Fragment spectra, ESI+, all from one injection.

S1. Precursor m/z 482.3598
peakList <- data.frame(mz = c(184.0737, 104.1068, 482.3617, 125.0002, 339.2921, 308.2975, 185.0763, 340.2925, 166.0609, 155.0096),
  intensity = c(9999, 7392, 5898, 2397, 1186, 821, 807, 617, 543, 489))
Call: Likely the lipid LPC O-16:0 (C24H52NO6P, [M+H]+). Observed at 560 s.

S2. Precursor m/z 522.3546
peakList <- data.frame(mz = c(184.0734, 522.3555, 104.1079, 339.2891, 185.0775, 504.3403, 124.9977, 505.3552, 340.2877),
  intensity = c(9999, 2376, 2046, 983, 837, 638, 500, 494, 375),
  label = c(NA, "C26H53NO7P+ (precursor)", NA, "C21H39O3+", NA, "C26H51NO6P+ (loss of H2O)", NA, NA, NA))
Call: Composition C26H53NO7P+; not identified further. Likely class: Glycerophospholipids. This scan alone may not settle the call. Observed at 562 s.

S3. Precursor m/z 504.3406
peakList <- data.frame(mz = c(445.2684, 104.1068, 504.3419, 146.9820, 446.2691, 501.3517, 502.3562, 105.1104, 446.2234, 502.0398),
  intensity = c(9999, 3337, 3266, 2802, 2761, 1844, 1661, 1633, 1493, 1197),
  label = c("C21H43NaO6P+ (loss of C3H9N)", "C5H14NO+", "C24H52NNaO6P+ (precursor)", "C2H5NaO4P+", NA, NA, NA, NA, NA, NA))
Call: A weak lead: LPC O-16:0, C24H52NO6P, [M+Na]+. Observed at 562 s.

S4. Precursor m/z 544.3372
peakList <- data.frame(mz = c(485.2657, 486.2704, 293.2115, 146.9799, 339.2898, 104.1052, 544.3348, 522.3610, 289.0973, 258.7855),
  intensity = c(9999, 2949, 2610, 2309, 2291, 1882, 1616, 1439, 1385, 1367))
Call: Composition C26H52NNaO7P+; not identified further. This scan alone may not settle the call. Observed at 563 s.

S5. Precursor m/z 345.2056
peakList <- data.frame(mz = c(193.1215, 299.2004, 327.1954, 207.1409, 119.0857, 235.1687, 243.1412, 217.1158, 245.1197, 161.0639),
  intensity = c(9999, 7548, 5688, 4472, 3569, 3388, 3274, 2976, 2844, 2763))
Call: [M+H]+ of C21H28O4; probably 11-Nor-9-carboxy-.DELTA.9-THC, CCCCCc1cc(O)c2c(c1)OC(C)(C)C1CCC(C(=O)O)=CC21 or a near isomer. Observed at 568 s.

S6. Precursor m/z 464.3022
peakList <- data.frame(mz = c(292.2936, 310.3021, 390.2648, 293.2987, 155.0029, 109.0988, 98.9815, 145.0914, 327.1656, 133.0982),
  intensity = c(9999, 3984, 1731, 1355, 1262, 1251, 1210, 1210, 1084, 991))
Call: Unassigned. Observed at 574 s.

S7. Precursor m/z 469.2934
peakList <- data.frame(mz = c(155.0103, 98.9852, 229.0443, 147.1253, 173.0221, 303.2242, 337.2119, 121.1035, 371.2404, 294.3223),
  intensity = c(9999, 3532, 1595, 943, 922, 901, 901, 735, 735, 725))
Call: No confident match or formula. Observed at 587 s.

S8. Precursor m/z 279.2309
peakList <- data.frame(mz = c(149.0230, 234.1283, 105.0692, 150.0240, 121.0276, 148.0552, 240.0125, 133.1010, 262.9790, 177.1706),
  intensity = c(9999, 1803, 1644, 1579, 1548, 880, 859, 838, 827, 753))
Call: Low-mass fragments fit 133.1010 C10H13+, 105.0692 C8H9+. Observed at 589 s.

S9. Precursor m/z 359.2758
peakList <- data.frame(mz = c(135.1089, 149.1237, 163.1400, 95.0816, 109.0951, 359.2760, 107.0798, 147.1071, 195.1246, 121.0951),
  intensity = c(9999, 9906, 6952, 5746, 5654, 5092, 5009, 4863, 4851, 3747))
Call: Low-mass fragments fit 107.0798 C3H11N2O2+. Observed at 596 s.

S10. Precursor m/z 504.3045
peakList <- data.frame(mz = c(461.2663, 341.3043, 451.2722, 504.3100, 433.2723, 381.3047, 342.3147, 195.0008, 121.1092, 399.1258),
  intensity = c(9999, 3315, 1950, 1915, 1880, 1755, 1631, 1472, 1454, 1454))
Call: Ion formula probably C25H47NO7P+. The call may need more than this one scan. Observed at 601 s.

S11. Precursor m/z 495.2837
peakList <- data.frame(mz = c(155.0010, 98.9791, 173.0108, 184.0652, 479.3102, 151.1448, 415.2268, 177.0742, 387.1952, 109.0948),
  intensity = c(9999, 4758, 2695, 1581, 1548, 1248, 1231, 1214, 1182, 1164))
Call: Unknown. Observed at 603 s.

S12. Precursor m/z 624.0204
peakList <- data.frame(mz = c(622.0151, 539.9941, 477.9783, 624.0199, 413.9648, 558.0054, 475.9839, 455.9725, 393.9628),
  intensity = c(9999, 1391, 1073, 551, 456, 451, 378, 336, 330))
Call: Reads as inorganic or metal-containing ion. Observed at 605 s.

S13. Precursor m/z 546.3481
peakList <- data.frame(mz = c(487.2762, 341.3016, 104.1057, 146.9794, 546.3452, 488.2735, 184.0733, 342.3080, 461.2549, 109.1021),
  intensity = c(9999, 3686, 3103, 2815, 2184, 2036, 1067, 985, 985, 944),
  label = c("C23H45NaO7P+ (loss of C3H9N)", "C21H41O3+", "C5H14NO+", NA, "C26H54NNaO7P+ (precursor)", "C22H44NNaO7P+ (loss of C4H10)", NA, NA, NA, NA))
Call: Likely the lipid LPC 18:0 (C26H54NO7P, [M+Na]+). This scan alone may not settle the call. Observed at 608 s.

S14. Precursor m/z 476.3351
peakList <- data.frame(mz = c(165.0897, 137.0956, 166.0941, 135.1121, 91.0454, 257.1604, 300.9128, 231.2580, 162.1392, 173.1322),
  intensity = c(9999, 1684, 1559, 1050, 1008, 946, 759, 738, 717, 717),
  label = c("C10H13O2+", "C9H13O+", NA, NA, NA, NA, NA, NA, NA, "C13H17+"))
Call: Ion formula probably C28H46NO5+. Observed at 612 s.

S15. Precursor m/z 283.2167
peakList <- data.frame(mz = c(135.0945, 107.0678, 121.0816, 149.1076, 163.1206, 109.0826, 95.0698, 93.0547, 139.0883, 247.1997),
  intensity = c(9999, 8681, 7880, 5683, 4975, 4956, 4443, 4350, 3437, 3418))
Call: Unknown. Observed at 616 s.

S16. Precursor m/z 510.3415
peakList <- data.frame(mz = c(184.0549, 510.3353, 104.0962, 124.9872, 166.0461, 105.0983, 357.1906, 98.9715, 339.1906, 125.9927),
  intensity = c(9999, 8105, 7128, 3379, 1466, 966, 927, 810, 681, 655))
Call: Ion formula probably C28H48NO7+. Much of the strong signal is not assigned to this ion. Observed at 622 s.

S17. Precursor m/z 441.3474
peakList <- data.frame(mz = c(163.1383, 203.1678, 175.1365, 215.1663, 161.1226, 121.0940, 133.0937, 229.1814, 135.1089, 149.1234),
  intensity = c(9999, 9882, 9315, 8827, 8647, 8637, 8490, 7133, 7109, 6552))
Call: No annotation. Observed at 625 s.

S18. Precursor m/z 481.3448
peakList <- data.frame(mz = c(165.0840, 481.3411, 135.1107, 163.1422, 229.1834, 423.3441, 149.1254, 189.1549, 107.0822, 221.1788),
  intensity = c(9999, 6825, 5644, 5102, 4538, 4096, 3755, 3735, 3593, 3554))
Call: Low-mass fragments fit 163.1422 C7H19N2O2+. Observed at 628 s.

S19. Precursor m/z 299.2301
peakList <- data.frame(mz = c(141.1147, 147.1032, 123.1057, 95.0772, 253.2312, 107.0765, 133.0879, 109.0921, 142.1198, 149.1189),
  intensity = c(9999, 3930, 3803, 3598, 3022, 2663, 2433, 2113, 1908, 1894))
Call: Unassigned. Observed at 635 s.

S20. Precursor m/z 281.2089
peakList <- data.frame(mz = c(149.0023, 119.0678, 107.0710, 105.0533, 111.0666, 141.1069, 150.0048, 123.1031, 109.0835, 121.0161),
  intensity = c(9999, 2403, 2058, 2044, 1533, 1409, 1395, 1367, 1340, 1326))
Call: Low-mass fragments fit 105.0533 C4H9O3+. Observed at 637 s.

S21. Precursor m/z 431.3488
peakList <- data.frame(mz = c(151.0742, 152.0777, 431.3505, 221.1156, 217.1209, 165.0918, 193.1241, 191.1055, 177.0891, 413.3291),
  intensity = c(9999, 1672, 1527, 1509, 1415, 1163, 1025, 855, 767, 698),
  label = c("C9H11O2+", NA, "C28H47O3+ (precursor)", "C13H17O3+", "C14H17O2+", NA, NA, "C12H15O2+", "C11H13O2+", NA))
Call: Ion formula probably C28H47O3+. This scan alone may not settle the call. Observed at 648 s.

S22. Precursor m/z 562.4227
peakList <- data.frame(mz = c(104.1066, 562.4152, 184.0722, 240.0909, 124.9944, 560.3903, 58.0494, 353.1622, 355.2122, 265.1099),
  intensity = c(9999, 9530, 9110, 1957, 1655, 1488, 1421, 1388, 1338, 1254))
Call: A weak lead: LPC O-22:2, C30H60NO6P, [M+H]+. Observed at 653 s.

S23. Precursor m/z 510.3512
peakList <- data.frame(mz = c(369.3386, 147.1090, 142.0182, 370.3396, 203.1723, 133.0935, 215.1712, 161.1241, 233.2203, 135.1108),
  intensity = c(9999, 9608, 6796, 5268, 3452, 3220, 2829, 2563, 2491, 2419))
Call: No confident match or formula. Observed at 658 s.

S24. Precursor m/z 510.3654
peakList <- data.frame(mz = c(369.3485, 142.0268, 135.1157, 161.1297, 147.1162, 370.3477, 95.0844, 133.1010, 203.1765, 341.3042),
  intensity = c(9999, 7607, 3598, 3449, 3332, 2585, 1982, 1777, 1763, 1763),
  label = c("C27H45+", NA, "C10H15+", NA, "C11H15+", NA, "C7H11+", "C10H13+", NA, NA))
Call: [M+H]+ of C29H52NO4P; a weak lead is CC(C)CCCC(C)C1CCC2C3CC=C4CC(OP(=O)(O)OCCN)CCC4(C)C3CCC12C or something close to it. This scan alone may not settle the call. Observed at 662 s.
Chance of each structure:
  CC(C)CCCC(C)C1CCC2C3CC=C4CC(OP(=O)(O)OCCN)CCC4(C)C3CCC12C as [M+H]+ (0.26)
  CC(C)CCCC(C)C1CCC2C3CC=C4CC(OP5(=O)OCCO5)CCC4(C)C3CCC12C as [M+NH4]+ (0.08)
  other (0.66)

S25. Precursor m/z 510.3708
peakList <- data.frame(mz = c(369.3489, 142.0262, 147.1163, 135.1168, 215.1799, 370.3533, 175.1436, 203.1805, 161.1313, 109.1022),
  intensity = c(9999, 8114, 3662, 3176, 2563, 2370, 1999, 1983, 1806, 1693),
  label = c("C27H45+", "C2H9NO4P+", "C11H15+", "C10H15+", "C16H23+", NA, NA, NA, "C12H17+", NA))
Call: [M+H]+ of C29H52NO4P; a weak lead is CC(C)CCCC(C)C1CCC2C3CC=C4CC(OP(=O)(O)OCCN)CCC4(C)C3CCC12C or something close to it. Likely class: Steroids and steroid derivatives. Observed at 663 s.
Chance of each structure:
  CC(C)CCCC(C)C1CCC2C3CC=C4CC(OP(=O)(O)OCCN)CCC4(C)C3CCC12C as [M+H]+ (0.37)
  CC(C)CCCC(C)C1CCC2C3CC=C4CC(OP5(=O)OCCO5)CCC4(C)C3CCC12C as [M+NH4]+ (0.12)
  other (0.51)

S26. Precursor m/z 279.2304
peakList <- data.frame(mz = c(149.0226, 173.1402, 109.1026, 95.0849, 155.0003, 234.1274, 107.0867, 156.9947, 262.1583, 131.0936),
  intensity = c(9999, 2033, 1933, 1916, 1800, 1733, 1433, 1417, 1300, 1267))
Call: Low-mass fragments fit 95.0849 C7H11+. Observed at 667 s.

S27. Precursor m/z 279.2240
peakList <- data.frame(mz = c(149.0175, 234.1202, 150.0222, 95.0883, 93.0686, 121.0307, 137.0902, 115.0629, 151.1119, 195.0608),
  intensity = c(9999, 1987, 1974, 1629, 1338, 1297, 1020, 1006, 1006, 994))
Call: Not annotated. Observed at 669 s.

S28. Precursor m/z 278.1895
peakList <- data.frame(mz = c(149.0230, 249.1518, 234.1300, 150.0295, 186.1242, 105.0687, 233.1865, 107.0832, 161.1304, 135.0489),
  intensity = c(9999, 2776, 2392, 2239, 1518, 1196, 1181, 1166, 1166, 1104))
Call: Ion formula probably C20H24N+. Much of the strong signal is not assigned to this ion. Observed at 678 s.

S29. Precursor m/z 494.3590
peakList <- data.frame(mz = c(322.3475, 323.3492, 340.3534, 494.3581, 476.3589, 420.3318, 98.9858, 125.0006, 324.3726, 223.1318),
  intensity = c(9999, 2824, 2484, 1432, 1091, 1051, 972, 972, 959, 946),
  label = c("C22H44N+", NA, "C22H46NO+", "C25H53NO6P+ (precursor)", NA, NA, NA, NA, NA, "C13H19O3+"))
Call: Ion formula probably C25H53NO6P+. Observed at 680 s.

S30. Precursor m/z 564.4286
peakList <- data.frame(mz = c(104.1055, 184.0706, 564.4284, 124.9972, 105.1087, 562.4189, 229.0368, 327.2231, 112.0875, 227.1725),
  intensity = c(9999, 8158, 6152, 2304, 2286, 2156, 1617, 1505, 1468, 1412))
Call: Low-mass fragments fit 104.1055 C5H14NO+. Often a marker: 104.1055 (choline); isomers are possible. Observed at 701 s.

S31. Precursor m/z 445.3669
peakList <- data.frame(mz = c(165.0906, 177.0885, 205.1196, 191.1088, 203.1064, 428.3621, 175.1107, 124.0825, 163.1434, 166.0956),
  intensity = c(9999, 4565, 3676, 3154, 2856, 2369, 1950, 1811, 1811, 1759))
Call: Ion formula probably C29H49O3+. Much of the strong signal is not assigned to this ion. Observed at 725 s.

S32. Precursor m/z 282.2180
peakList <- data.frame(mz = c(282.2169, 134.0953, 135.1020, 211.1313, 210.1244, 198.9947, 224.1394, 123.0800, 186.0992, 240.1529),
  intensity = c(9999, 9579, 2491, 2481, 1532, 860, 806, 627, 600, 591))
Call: Low-mass fragments fit 134.0953 C9H12N+. Tentative formulas, best first: C13H33NO3P+, score 0.35. Observed at 734 s.

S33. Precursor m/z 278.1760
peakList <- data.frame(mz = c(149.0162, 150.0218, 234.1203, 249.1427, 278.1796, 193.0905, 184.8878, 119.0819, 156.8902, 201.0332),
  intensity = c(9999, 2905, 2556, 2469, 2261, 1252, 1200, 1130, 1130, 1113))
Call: Unknown. Observed at 761 s.

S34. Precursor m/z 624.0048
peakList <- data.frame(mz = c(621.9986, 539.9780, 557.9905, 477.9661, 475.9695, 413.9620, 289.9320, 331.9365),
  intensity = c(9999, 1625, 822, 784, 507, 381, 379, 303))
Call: Reads as inorganic or metal-containing ion. Observed at 768 s.

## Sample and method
Species: Homo sapiens
Instrument: maXis
Preparation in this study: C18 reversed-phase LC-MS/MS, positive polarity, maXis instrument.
Material: stool
Clinical group: inflammatory bowel disease
Method: C18 LC-MS/MS, positive mode, maXis
Title: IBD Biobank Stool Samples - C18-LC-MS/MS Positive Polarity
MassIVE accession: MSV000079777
